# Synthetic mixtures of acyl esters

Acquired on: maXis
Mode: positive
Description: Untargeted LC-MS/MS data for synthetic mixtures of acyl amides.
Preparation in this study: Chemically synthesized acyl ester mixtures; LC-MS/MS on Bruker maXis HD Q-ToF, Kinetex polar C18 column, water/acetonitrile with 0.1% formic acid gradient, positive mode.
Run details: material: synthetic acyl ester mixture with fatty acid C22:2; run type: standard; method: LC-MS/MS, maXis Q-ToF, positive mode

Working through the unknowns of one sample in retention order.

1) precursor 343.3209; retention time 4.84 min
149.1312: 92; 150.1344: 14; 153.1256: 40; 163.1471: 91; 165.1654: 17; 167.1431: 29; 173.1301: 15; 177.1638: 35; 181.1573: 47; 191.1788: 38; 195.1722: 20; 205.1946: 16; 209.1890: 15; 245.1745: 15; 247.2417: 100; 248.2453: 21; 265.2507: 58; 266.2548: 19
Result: Ion formula probably C21H43O3+. Another ion of the same compound would help confirm this.

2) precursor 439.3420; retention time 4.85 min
145.0985: 14; 147.1174: 18; 149.1312: 72; 151.1099: 26; 153.1263: 49; 159.1165: 14 C12H15+; 163.1470: 31; 167.1422: 19 C11H19O+; 173.1309: 18; 177.1648: 11; 181.1564: 11; 195.1370: 11 C12H19O2+; 205.1946: 59 C15H25+; 215.1798: 24 C16H23+; 233.1892: 30 C16H25O+; 251.2006: 100 C16H27O2+ (loss of C10H20O3); 252.2043: 21; 437.3247: 27
Result: Ion formula probably C26H47O5+. (p = 0.79)

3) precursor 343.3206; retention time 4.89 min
149.1314: 98; 151.1506: 15; 153.1268: 63; 163.1467: 100; 167.1416: 31; 173.1337: 14; 177.1625: 57; 181.1577: 48 C12H21O+ (loss of C9H22O2); 191.1788: 29; 195.1727: 22; 203.1775: 13; 205.1963: 18; 223.2040: 15; 245.1709: 16; 247.2420: 97 C18H31+ (loss of C3H12O3); 248.2470: 18; 265.2513: 65 C18H33O+ (loss of C3H10O2); 266.2563: 24
Result: Ion formula probably C21H43O3+. Another ion of the same compound would help confirm this. (p = 0.81)

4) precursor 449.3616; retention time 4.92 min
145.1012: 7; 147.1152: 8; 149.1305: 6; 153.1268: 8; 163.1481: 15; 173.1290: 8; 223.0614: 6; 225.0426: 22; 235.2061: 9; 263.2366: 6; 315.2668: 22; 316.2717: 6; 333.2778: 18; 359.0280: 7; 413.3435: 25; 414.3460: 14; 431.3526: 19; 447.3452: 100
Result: The ion is C28H49O4+.

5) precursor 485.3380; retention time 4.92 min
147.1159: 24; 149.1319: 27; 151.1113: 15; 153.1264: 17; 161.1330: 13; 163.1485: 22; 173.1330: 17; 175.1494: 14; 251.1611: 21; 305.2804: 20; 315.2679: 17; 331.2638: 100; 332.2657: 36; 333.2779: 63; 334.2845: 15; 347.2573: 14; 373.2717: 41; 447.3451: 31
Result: Unassigned.

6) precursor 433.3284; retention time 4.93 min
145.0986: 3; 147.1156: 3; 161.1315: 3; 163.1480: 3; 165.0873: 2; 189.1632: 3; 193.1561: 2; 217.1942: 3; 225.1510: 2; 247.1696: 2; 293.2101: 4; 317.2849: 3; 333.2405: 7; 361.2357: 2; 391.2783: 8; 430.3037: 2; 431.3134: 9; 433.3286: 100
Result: No confident match or formula.

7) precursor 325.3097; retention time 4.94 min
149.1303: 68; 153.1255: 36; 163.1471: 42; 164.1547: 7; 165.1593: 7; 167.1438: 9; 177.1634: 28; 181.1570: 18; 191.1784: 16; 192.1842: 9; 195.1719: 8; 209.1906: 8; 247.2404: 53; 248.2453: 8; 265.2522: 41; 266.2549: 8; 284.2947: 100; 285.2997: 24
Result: The ion is C21H41O2+. Another ion of the same compound would help confirm this. Much of the strong signal is not assigned to this ion.

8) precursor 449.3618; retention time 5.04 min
145.0986: 12; 147.1153: 20; 153.1263: 22; 161.1326: 19; 163.1479: 20; 181.1579: 12 C12H21O+; 245.2272: 18; 263.2380: 16; 315.2679: 61 C22H35O+ (loss of C6H14O3); 316.2715: 16; 333.2785: 46; 413.3425: 72 C28H45O2+ (loss of 2 H2O); 414.3436: 21; 415.3525: 12; 431.3521: 64 C28H47O3+ (loss of H2O); 432.3587: 16 C28H48O3+•; 447.3458: 100; 449.3600: 20 C28H49O4+ (precursor)
Result: The ion is C28H49O4+. (p = 0.98)

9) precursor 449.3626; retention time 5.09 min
145.0994: 12; 147.1170: 10; 149.1309: 14; 151.1098: 12; 159.1163: 10 C12H15+; 163.1466: 13; 173.1317: 15 C13H17+; 181.1575: 9 C12H21O+; 315.2687: 49 C22H35O+ (loss of C6H14O3); 316.2701: 12; 333.2785: 34; 385.3457: 8 C27H45O+ (loss of CH2O2 + H2O); 413.3423: 63 C28H45O2+ (loss of 2 H2O); 414.3445: 23; 431.3512: 40 C28H47O3+ (loss of H2O); 432.3546: 13; 447.3448: 100; 449.3589: 40 C28H49O4+ (precursor)
Result: The ion is C28H49O4+. (p = 0.98)

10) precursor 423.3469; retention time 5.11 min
145.0998: 13; 147.1167: 22; 149.1308: 26; 151.1106: 34; 161.1316: 19; 221.1885: 31; 235.2056: 14 C16H27O+ (loss of C10H20O3); 247.2062: 18 C17H27O+ (loss of C9H20O3); 249.1835: 17 C16H25O2+ (loss of C10H22O2); 263.1993: 21 C17H27O2+ (loss of C9H20O2); 331.2643: 22; 333.2788: 89; 334.2816: 19; 347.2571: 20; 349.2743: 47 C22H37O3+ (loss of C4H10O); 350.2752: 12; 351.2903: 100 C22H39O3+ (loss of C4H8O); 352.2943: 18
Result: Ion C26H47O4+, likely [M+H]+ of C26H46O4; structure open. (p = 0.77)

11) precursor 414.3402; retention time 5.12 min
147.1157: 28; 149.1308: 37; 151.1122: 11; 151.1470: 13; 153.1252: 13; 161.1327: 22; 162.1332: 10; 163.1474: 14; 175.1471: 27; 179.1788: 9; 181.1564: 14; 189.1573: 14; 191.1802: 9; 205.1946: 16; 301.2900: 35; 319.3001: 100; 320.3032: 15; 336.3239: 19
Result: Unassigned.

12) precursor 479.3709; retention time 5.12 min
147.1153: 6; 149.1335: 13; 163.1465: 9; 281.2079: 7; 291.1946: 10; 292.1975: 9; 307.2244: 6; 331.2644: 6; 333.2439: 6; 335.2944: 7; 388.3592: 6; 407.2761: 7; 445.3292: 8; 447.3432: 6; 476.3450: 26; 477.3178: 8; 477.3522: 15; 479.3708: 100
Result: Mass differences fit CH4O to 447.3432.

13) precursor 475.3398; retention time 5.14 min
147.1165: 2; 149.1309: 3; 159.1180: 2; 161.1329: 5; 163.1472: 3; 277.1777: 7 C15H26NaO3+ (loss of C12H22O2); 289.1782: 2; 291.1931: 64 C16H28NaO3+ (loss of C11H20O2); 292.1959: 16; 305.2107: 3 C19H29O3+ (loss of C8H19NaO2); 307.2261: 2; 333.2796: 3; 403.2803: 5 C23H40NaO4+ (loss of C4H8O); 429.3350: 3 C26H46NaO3+ (loss of CH2O2); 457.3334: 3; 472.3445: 3; 473.3441: 6; 475.3405: 100 C27H48NaO5+ (precursor)
Result: Ion formula probably C27H48NaO5+. (p = 0.57)

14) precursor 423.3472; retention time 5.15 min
145.1002: 17; 147.1158: 24; 149.1317: 33; 151.1103: 32; 159.1158: 18 C12H15+; 161.1321: 52; 163.1474: 16; 165.1258: 16; 175.1477: 22; 179.1427: 21 C12H19O+; 247.2026: 21; 303.2694: 24; 331.2638: 49; 333.2776: 58; 349.2739: 100 C22H37O3+ (loss of C4H10O); 350.2755: 24; 351.2867: 20; 387.2869: 18
Result: Ion C26H47O4+, likely [M+H]+ of C26H46O4; structure open. (p = 0.77)

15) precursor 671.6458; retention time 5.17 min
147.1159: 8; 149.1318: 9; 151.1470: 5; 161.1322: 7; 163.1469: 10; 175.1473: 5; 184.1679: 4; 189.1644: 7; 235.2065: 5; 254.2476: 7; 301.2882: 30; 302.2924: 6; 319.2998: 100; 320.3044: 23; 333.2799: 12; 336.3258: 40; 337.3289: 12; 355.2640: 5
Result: Formula candidates: C44H83N2O2+ (65% of fragment height). Assuming C44H83N2O2+: peaks explained: 355.2640 C24H35O2+, 336.3258 C22H42NO+, 319.2998 C22H39O+, 301.2882 C22H37+, 254.2476 C16H32NO+, 189.1644 C14H21+, 151.1470 C11H19+.

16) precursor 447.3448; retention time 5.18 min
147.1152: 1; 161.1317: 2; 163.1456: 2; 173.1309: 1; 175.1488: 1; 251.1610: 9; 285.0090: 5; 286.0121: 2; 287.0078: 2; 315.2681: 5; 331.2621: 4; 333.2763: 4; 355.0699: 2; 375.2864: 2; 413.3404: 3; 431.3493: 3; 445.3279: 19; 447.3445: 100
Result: Unknown.

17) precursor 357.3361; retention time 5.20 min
149.1318: 100; 150.1352: 9; 151.1471: 15 C11H19+; 153.1268: 38; 163.1471: 72; 164.1517: 15; 167.1431: 38 C11H19O+ (loss of C11H26O2); 177.1639: 38; 181.1586: 24 C12H21O+ (loss of C10H24O2); 191.1789: 37 C14H23+ (loss of C8H22O3); 195.1742: 12 C13H23O+ (loss of C9H22O2); 205.1920: 10; 209.1884: 10; 223.2064: 10; 247.2418: 100; 248.2469: 19; 265.2524: 49; 266.2526: 11
Result: Ion C22H45O3+, likely [M+H]+ of C22H44O3; structure open. (p = 0.98)

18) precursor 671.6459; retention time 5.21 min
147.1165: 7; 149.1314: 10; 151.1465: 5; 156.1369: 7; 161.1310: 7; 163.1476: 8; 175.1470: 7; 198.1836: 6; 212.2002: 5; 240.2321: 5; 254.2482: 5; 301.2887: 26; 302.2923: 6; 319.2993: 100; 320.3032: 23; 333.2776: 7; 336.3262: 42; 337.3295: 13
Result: Formula candidates: C44H83N2O2+ (68% of fragment height). Assuming C44H83N2O2+: assigned ions: 336.3262 C22H42NO+, 319.2993 C22H39O+, 301.2887 C22H37+, 254.2482 C16H32NO+, 240.2321 C15H30NO+, 212.2002 C13H26NO+.

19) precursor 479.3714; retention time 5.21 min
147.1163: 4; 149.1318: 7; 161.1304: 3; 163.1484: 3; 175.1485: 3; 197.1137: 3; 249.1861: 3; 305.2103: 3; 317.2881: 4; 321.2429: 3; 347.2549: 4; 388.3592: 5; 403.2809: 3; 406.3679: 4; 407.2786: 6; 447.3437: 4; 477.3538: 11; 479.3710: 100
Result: Mass differences fit CH4O to 447.3437.

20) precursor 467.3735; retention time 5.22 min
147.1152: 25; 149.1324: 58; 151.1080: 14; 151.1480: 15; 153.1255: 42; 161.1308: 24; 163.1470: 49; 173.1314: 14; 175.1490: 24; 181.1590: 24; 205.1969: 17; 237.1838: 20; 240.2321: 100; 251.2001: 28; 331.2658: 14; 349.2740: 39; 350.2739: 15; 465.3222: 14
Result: The ion is C28H51O5+.

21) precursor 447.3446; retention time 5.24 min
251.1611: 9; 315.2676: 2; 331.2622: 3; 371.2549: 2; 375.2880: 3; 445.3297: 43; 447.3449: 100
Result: No confident match or formula.

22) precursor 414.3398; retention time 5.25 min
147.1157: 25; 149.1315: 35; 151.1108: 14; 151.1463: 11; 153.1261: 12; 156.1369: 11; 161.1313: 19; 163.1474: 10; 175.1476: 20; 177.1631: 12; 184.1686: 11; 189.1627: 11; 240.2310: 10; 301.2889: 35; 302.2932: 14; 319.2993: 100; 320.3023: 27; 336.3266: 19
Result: Formula candidates: C24H48NO2S+ (63% of fragment height).

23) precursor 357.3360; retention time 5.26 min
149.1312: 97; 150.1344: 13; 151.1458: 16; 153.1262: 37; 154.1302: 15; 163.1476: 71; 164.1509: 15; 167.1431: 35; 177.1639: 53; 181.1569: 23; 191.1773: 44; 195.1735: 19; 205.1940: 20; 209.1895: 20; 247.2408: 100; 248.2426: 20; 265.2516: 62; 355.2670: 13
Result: Ion formula probably C22H45O3+. Another ion of the same compound would help confirm this. Much of the strong signal is not assigned to this ion.

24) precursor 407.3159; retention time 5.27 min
149.0949: 7 C10H13O+; 149.1313: 10; 151.1104: 13; 161.1309: 7; 163.1462: 7; 165.0899: 22 C10H13O2+; 177.1255: 8; 179.1057: 6 C11H15O2+; 205.1575: 5 C14H21O+; 249.1842: 100 C16H25O2+ (loss of C9H18O2); 250.1873: 19; 305.2853: 6; 319.2635: 11 C21H35O2+ (loss of C4H8O2); 331.2619: 6 C22H35O2+ (loss of C3H8O2); 333.2776: 17; 345.2419: 7 C22H33O3+ (loss of C3H10O); 347.2565: 19 C22H35O3+ (loss of C3H8O); 349.2746: 6 C22H37O3+ (loss of C3H6O)
Result: Ion C25H43O4+, likely [M+H]+ of C25H42O4; structure open. (p = 0.79)

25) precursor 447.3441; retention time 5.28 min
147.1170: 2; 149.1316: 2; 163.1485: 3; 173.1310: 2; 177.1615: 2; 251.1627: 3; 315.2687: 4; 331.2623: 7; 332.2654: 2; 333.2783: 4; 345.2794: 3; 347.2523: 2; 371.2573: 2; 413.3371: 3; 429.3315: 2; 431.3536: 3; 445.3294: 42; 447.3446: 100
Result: Unassigned.
